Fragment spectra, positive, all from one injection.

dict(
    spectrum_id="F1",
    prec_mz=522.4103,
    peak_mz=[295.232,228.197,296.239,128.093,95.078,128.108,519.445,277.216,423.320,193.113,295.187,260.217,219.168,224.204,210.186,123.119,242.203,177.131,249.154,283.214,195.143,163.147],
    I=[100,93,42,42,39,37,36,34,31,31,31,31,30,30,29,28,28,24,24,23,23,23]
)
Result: By mass alone: 123.119 C9H15+. Eluted at 508 s.

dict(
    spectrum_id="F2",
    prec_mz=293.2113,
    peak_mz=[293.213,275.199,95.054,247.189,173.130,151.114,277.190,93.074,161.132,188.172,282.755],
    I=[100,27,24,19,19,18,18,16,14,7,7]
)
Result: Tentative composition C18H29O3+. This scan alone may not settle the call. Eluted at 516 s.

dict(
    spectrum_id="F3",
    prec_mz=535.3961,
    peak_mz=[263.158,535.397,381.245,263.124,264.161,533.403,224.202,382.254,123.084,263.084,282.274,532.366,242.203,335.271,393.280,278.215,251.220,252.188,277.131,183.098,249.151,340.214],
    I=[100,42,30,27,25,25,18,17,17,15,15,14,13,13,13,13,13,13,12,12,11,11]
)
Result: Tentative composition C30H56NaO6+. This ion alone may not settle the call. Much of the strong signal is not assigned to this ion. Eluted at 520 s.

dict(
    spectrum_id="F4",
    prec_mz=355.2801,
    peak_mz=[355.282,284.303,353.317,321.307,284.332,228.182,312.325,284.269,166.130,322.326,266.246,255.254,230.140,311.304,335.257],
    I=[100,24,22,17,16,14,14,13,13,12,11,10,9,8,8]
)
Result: Tentative composition C21H39O4+. This scan alone may not settle the call. Eluted at 522 s.

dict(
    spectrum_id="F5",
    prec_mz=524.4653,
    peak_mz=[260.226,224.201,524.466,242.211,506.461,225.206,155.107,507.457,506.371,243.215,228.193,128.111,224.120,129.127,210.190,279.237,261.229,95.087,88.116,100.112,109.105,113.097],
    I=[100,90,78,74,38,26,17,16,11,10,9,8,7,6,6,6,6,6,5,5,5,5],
    annotation=["","C14H26NO+","precursor","C14H28NO2+","C32H60NO3+ loss of H2O","","C9H15O2+","","","","","","","C8H17O+","","","","C7H11+","","C6H14N+","","C7H13O+"]
)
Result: Ion formula C32H62NO4+; adduct and structure open. Eluted at 526 s.

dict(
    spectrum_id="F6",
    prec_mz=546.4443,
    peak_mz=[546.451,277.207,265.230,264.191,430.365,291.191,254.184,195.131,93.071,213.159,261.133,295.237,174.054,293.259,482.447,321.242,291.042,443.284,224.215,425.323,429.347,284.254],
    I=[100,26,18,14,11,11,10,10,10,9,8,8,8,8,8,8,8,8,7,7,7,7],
    annotation=["precursor","","","C14H27NNaO2+","C26H49NNaO2+","C16H28NaO3+","","","C7H9+","","","","","","","","","","","","",""]
)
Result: Tentatively the lipid Cer 32:2;O3 (C32H61NO4, [M+Na]+). This ion alone may not settle the call. Eluted at 535 s.

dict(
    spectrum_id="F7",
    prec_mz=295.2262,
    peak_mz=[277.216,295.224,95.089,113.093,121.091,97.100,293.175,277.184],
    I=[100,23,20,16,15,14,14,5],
    annotation=["C18H29O2+ loss of H2O","precursor","","","","C7H13+","",""]
)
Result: Tentative composition C18H31O3+. Eluted at 540 s.

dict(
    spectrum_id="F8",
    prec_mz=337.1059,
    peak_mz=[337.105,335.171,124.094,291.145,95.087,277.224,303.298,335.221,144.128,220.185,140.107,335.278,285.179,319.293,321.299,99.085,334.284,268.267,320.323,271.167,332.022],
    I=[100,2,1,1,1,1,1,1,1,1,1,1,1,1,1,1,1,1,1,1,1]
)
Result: Ion formula C18H18NaO5+; adduct and structure open. This ion alone may not settle the call. Eluted at 543 s.

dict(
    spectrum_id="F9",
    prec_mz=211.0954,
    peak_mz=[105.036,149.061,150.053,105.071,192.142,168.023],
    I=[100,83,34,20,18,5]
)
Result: Ion formula C11H15O4+; adduct and structure open. This scan alone may not settle the call. Eluted at 543 s.

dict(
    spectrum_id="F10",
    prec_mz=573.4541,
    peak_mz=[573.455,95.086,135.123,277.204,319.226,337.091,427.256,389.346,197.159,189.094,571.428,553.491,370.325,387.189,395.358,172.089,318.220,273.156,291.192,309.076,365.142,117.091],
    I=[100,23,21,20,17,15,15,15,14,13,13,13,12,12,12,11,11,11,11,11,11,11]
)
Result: Tentative composition C34H62NaO5+. This ion alone may not settle the call. Eluted at 546 s.

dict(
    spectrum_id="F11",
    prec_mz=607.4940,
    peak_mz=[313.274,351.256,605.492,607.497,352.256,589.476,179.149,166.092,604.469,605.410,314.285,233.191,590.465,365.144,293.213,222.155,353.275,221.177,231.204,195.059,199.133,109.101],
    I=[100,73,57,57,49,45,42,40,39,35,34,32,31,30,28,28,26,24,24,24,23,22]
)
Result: Tentative composition C37H67O6+. This scan alone may not settle the call. Eluted at 547 s.

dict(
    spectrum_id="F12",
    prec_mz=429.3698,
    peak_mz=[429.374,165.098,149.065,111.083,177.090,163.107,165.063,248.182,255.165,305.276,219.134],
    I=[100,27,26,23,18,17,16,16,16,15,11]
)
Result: Tentative composition C29H49O2+. This scan alone may not settle the call. Much of the strong signal is not assigned to this ion. Eluted at 548 s.

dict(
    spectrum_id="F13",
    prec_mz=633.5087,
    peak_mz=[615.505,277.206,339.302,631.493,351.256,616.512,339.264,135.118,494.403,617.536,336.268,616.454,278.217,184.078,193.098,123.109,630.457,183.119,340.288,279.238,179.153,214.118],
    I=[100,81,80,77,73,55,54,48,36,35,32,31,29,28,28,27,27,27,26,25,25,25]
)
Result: Mass differences fit H2O to 615.505. By mass alone: 135.118 C10H15+. Eluted at 549 s.

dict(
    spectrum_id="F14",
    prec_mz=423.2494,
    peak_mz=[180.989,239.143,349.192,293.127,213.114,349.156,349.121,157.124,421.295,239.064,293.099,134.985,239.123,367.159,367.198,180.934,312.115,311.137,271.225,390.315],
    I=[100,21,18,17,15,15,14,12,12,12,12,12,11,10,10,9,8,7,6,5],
    annotation=["C4H6O6P+","C10H24O4P+","","","C11H17O4+","","","C9H17O2+","","","","C3H4O4P+","","","","","","","C16H31O3+",""]
)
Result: [M+H]+ of C20H39O7P; best candidate, uncertain: dibutyl 2-dibutoxyphosphorylbutanedioate, CCCCOC(=O)CC(C(=O)OCCCC)P(=O)(OCCCC)OCCCC. This scan alone may not settle the call. Eluted at 552 s.
Ranked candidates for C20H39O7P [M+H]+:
- 0.54 dibutyl 2-dibutoxyphosphorylbutanedioate, CCCCOC(=O)CC(C(=O)OCCCC)P(=O)(OCCCC)OCCCC
- 0.46 something else

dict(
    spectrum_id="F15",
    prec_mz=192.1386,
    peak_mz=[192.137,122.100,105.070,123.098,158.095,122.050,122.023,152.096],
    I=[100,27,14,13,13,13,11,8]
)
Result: Tentative composition C12H18NO+. Eluted at 558 s.

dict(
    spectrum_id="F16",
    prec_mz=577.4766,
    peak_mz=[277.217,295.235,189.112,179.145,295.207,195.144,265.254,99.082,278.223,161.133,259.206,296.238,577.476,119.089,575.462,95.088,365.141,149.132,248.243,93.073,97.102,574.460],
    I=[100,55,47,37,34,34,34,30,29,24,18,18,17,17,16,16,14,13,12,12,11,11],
    annotation=["C18H29O2+","","C9H17O4+","C12H19O+","C21H27O+","","C18H33O+","C6H11O+","","C12H17+","C18H27O+","","","","","","","C11H17+","","","C7H13+",""]
)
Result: Tentative composition C36H65O5+. This scan alone may not settle the call. Eluted at 559 s.

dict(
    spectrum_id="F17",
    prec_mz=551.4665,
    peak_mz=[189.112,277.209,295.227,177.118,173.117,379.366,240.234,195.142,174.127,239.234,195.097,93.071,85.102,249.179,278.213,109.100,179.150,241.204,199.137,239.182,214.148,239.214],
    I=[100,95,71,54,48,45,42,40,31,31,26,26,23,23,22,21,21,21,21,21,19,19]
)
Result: Tentative composition C34H63O5+. This scan alone may not settle the call. Much of the strong signal is not assigned to this ion. Eluted at 561 s.

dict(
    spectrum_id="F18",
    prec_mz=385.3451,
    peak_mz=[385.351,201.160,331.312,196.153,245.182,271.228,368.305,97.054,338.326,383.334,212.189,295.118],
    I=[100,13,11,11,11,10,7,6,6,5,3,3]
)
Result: Tentative composition C27H45O+. This scan alone may not settle the call. Eluted at 562 s.

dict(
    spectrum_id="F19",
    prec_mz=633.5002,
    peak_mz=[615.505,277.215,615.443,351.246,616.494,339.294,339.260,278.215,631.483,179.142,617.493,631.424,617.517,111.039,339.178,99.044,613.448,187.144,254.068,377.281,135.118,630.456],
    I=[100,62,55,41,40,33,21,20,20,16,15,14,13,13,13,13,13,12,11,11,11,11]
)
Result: Tentative composition C34H69N2O8+. This scan alone may not settle the call. Eluted at 562 s.

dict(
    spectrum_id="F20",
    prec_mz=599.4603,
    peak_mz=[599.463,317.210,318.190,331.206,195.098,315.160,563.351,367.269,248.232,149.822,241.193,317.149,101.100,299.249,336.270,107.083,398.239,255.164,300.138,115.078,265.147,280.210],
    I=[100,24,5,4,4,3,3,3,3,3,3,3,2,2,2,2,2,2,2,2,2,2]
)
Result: Ion formula C36H64NaO5+; adduct and structure open. This ion alone may not settle the call. Eluted at 563 s.

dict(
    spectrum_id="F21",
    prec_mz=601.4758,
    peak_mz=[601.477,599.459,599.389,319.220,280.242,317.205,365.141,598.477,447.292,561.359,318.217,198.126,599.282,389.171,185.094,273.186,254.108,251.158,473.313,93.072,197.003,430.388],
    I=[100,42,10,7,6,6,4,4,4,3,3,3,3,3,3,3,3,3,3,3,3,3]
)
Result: Tentative composition C36H66NaO5+. This ion alone may not settle the call. Eluted at 568 s.

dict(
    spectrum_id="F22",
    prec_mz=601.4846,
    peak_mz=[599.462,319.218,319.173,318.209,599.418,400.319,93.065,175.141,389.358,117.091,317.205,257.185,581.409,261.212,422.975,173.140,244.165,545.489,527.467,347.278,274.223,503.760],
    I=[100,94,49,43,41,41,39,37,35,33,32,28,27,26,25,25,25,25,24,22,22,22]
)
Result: Tentative composition C36H66NaO5+. This ion alone may not settle the call. Eluted at 571 s.

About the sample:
Organism or sample type: Homo sapiens
MS platform: maXis
Clinical group: deceased
Material: skin swab
Method: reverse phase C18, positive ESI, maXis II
Treatment: decomposition of donor body outdoors
Extract: 80% methanol
Study: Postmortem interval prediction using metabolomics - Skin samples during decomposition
